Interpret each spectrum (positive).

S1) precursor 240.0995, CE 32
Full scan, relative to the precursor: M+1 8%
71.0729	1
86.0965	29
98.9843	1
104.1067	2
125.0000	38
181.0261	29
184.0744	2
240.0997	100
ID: [M]+ of C8H19NO5P; a weak lead is C[N+](C)(C)CCOP(=O)(O)OCCC=O or something close to it. Likely class: Organic phosphoric acids and derivatives. Elutes at 950 s.
Assigned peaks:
  86.0965 C5H12N+ loss of C3H7O5P
  104.1067 C5H14NO+ loss of C3H5O4P
  125.0000 C2H6O4P+ loss of C6H13NO
  181.0261 C5H10O5P+ loss of C3H9N
  184.0744 C5H15NO4P+ loss of C3H4O
  240.0997 C8H19NO5P+ precursor
Ranked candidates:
  0.30 Glycero-3-phosphocholine, C[N+](C)(C)CCOP(=O)([O-])OCC(O)CO as [M+H-H2O]+
  0.21 C[N+](C)(C)CCOP(=O)(O)OCCC=O as [M]+
  0.06 C[N+](C)(C)CCOP(=O)([O-])OCC1CO1 as [M+H]+
  0.06 2-oxopropyl 2-(trimethylazaniumyl)ethyl phosphate, CC(=O)COP(=O)([O-])OCC[N+](C)(C)C as [M]+
  0.37 not listed

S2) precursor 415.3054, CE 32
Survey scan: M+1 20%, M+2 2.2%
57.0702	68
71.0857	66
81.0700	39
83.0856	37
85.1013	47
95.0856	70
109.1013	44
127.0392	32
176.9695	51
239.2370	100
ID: Candidate ion formulas, none certain: C23H43O6+ (score 0.84, explains 84%). The first would be C23H42O6 as [M+H]+. Assuming C23H43O6+: main product ions: 239.2370 C16H31O+, 127.0392 C6H7O3+, 109.1013 C8H13+, 95.0856 C7H11+, 85.1013 C6H13+, 83.0856 C6H11+, 81.0700 C6H9+, 71.0857 C5H11+, 57.0702 C4H9+. Elutes at 947 s.

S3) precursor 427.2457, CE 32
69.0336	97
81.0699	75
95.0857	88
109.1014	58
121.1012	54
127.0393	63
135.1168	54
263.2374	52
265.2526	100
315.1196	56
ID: Candidate ion formulas, none certain: C19H40O8P+ (score 0.66, explains 88%); C24H36NaO5+ (score 0.18, explains 88%). The first would be C19H39O8P as [M+H]+. Assuming C19H40O8P+: fragments: 315.1196 C11H24O8P+, 265.2526 C18H33O+, 263.2374 C18H31O+, 135.1168 C10H15+, 127.0393 C6H7O3+, 121.1012 C9H13+, 109.1014 C8H13+, 95.0857 C7H11+, 81.0699 C6H9+, 69.0336 C4H5O+. The spectrum may be mixed. Elutes at 953 s.

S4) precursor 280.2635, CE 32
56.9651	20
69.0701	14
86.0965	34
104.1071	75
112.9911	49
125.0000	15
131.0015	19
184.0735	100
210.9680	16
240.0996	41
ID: Fragments with one fitting formula: 104.1071 C5H14NO+, 86.0965 C5H12N+, 69.0701 C5H9+. The spectrum may be mixed. Elutes at 949 s.

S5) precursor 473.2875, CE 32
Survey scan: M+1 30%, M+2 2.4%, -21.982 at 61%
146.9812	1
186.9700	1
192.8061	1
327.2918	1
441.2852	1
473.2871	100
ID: Ion formula probably C26H42NaO6+. This ion alone may not settle the call. Elutes at 953 s.

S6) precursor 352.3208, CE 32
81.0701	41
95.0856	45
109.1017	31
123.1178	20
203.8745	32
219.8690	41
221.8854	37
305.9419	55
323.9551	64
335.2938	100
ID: The ion is C22H42NO2+. The spectrum may be mixed. Elutes at 949 s.

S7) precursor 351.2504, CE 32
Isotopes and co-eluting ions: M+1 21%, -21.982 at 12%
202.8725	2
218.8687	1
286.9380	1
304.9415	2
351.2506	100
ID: The ion is C19H36NaO4+. This ion alone may not settle the call. Elutes at 944 s.

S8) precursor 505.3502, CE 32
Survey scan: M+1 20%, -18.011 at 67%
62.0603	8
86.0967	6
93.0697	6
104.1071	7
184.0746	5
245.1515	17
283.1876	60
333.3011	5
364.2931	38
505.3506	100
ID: Fragments with one fitting formula: 104.1071 C5H14NO+, 93.0697 C7H9+, 86.0967 C5H12N+, 62.0603 C2H8NO+. Elutes at 944 s.

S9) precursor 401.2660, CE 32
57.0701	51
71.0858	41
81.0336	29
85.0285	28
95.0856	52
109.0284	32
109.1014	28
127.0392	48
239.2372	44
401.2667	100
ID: Candidate ion formulas, none certain: C23H38NaO4+ (score 0.76, explains 96%). The first would be C23H38O4 as [M+Na]+. Assuming C23H38NaO4+: peaks explained: 239.2372 C16H31O+, 127.0392 C6H7O3+, 109.1014 C8H13+, 109.0284 C6H5O2+, 95.0856 C7H11+, 85.0285 C4H5O2+, 81.0336 C5H5O+, 71.0858 C5H11+, 57.0701 C4H9+. The spectrum may be mixed. Elutes at 951 s.

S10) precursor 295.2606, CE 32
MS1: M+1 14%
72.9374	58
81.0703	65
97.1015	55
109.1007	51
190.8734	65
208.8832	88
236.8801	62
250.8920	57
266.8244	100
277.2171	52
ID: Likely inorganic or metal-containing ion. This scan alone may not settle the call. Elutes at 946 s.

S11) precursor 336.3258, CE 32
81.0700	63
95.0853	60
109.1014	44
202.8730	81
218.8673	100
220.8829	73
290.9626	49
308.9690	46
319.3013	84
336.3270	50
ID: Ion formula probably C22H42NO+. The spectrum may be mixed. Elutes at 946 s.

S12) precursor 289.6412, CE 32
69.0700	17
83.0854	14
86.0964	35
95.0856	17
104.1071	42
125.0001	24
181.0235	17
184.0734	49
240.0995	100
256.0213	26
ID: Fragments with one fitting formula: 86.0964 C5H12N+, 83.0854 C6H11+, 69.0700 C5H9+. The spectrum may be mixed. Elutes at 949 s.

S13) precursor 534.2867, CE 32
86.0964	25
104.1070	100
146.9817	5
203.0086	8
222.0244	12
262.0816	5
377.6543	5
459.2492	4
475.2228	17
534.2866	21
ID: Fragments with one fitting formula: 104.1070 C5H14NO+, 86.0964 C5H12N+. Elutes at 941 s.

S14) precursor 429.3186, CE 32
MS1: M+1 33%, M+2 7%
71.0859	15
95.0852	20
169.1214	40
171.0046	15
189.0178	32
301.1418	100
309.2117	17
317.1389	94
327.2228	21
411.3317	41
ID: Fragments with one fitting formula: 95.0852 C7H11+, 71.0859 C5H11+. Elutes at 948 s.

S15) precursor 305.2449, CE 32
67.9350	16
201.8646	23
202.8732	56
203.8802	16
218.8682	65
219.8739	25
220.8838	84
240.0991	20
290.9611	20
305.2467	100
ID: The ion is C18H34NaO2+. This ion alone may not settle the call. Some main peaks are unassigned, so the spectrum may be mixed. The spectrum may be mixed. Elutes at 949 s.

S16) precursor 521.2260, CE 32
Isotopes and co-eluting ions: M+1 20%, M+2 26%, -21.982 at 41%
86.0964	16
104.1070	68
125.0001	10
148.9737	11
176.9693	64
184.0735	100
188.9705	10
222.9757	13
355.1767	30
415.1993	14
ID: Fragments with one fitting formula: 104.1070 C5H14NO+, 86.0964 C5H12N+. Elutes at 946 s.

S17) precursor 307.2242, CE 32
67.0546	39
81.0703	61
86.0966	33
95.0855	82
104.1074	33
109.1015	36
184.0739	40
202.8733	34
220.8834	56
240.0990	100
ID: Fragments with one fitting formula: 109.1015 C8H13+, 104.1074 C5H14NO+, 95.0855 C7H11+, 86.0966 C5H12N+, 81.0703 C6H9+, 67.0546 C5H7+. The spectrum may be mixed. Elutes at 949 s.

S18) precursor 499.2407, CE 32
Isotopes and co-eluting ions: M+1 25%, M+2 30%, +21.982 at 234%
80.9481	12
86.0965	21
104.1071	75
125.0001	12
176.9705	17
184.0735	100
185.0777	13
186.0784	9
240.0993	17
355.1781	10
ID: Fragments with one fitting formula: 104.1071 C5H14NO+, 86.0965 C5H12N+. Elutes at 949 s.

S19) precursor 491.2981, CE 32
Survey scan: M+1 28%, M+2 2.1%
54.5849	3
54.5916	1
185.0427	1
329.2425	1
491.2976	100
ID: Ion formula probably C26H44NaO7+. Elutes at 948 s.

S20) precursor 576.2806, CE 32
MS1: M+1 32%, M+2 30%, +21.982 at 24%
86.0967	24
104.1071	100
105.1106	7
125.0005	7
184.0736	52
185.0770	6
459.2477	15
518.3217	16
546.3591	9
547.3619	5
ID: Fragments with one fitting formula: 104.1071 C5H14NO+, 86.0967 C5H12N+. Elutes at 943 s.

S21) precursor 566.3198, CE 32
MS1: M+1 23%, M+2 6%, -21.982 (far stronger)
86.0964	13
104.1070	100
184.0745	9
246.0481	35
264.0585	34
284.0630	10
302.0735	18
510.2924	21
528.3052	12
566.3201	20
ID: Fragments with one fitting formula: 104.1070 C5H14NO+, 86.0964 C5H12N+. Elutes at 951 s.

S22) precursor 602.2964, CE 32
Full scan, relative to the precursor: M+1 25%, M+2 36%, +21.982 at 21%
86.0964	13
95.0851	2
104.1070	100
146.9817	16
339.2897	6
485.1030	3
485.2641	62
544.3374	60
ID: Fragments with one fitting formula: 104.1070 C5H14NO+, 86.0964 C5H12N+. Elutes at 951 s.

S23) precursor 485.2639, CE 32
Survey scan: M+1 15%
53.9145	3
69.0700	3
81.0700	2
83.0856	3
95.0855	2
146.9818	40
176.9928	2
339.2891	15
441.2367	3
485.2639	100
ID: Ion formula probably C23H43NaO7P+. Elutes at 950 s.
Assigned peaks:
  69.0700 C5H9+
  81.0700 C6H9+
  83.0856 C6H11+
  95.0855 C7H11+
  146.9818 C2H5NaO4P+
  176.9928 C3H7NaO5P+
  339.2891 C21H39O3+ loss of C2H4NaO4P
  441.2367 C21H39NaO6P+ loss of C2H4O
  485.2639 C23H43NaO7P+ precursor
Ranked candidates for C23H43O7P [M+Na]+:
  0.13 CCCCCCCCC=CCCCCCCCC(=O)OCC(O)COP1(=O)OCCO1 (in silico)
  0.87 not listed

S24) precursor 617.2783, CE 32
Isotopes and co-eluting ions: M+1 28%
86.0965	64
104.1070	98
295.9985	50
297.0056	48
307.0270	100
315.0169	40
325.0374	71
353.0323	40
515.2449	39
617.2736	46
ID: Fragments with one fitting formula: 104.1070 C5H14NO+, 86.0965 C5H12N+. Elutes at 951 s.

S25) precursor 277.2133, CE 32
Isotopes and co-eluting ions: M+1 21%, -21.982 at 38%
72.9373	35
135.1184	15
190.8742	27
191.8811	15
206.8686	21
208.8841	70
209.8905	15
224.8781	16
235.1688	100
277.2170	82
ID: Ion formula probably C18H29O2+. Elutes at 953 s.

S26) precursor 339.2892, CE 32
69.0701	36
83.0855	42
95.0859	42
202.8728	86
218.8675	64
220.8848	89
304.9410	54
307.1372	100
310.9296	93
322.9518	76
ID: Ion formula probably C21H39O3+. Some main peaks are unassigned, so the spectrum may be mixed. The spectrum may be mixed. Elutes at 945 s.

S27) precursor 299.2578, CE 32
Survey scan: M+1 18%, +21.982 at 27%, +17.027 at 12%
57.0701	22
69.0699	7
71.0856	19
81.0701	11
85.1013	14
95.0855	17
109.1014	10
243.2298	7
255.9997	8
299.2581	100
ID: Tentatively the lipid MG 15:0 (C18H36O4, [M+H-H2O]+). Elutes at 953 s.
Assigned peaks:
  57.0701 C4H9+
  69.0699 C5H9+
  71.0856 C5H11+
  81.0701 C6H9+
  85.1013 C6H13+
  95.0855 C7H11+
  109.1014 C8H13+ loss of C10H22O3
  299.2581 C18H35O3+ precursor

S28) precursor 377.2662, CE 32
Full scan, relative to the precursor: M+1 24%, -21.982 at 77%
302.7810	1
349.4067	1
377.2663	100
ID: The ion is C21H38NaO4+. This ion alone may not settle the call. Elutes at 951 s.

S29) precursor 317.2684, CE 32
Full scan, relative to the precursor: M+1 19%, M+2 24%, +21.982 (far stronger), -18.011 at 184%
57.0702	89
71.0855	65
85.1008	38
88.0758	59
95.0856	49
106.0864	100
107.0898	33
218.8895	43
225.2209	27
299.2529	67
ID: Fragments with one fitting formula: 106.0864 C4H12NO2+, 95.0856 C7H11+, 88.0758 C4H10NO+, 85.1008 C6H13+, 71.0855 C5H11+, 57.0702 C4H9+. Elutes at 953 s.

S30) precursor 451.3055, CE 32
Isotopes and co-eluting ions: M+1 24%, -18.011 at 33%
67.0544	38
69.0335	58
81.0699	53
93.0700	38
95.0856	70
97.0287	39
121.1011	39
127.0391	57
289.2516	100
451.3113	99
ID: Fragments with one fitting formula: 127.0391 C6H7O3+, 121.1011 C9H13+, 97.0287 C5H5O2+, 95.0856 C7H11+, 93.0700 C7H9+, 81.0699 C6H9+, 69.0335 C4H5O+, 67.0544 C5H7+. Elutes at 945 s.

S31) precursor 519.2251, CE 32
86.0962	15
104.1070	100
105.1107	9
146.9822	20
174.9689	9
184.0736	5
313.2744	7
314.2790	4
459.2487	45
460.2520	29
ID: Fragments with one fitting formula: 104.1070 C5H14NO+, 86.0962 C5H12N+. The spectrum may be mixed. Elutes at 949 s.

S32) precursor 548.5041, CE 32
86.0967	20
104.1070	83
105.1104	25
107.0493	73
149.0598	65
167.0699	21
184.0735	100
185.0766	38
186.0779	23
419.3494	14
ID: Fragments with one fitting formula: 107.0493 C7H7O+, 104.1070 C5H14NO+, 86.0967 C5H12N+. The spectrum may be mixed. Elutes at 946 s.

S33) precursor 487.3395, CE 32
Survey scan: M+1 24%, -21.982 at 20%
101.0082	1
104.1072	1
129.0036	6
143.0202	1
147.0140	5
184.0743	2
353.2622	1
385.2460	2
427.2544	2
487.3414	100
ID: Ion formula probably C28H48NaO5+. This ion alone may not settle the call. Elutes at 947 s.

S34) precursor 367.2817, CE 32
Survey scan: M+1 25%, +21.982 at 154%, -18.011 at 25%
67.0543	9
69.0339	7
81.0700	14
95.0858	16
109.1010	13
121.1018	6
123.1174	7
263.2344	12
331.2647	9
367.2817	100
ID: Fragments with one fitting formula: 123.1174 C9H15+, 121.1018 C9H13+, 109.1010 C8H13+, 95.0858 C7H11+, 81.0700 C6H9+, 69.0339 C4H5O+, 67.0543 C5H7+. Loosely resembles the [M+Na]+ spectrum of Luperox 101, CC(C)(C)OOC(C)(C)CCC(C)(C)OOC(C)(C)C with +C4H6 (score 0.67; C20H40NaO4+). Elutes at 946 s.

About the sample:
Species: Homo sapiens
Mass spectrometer: Thermo Q Exactive HF-X Orbitrap
Preparation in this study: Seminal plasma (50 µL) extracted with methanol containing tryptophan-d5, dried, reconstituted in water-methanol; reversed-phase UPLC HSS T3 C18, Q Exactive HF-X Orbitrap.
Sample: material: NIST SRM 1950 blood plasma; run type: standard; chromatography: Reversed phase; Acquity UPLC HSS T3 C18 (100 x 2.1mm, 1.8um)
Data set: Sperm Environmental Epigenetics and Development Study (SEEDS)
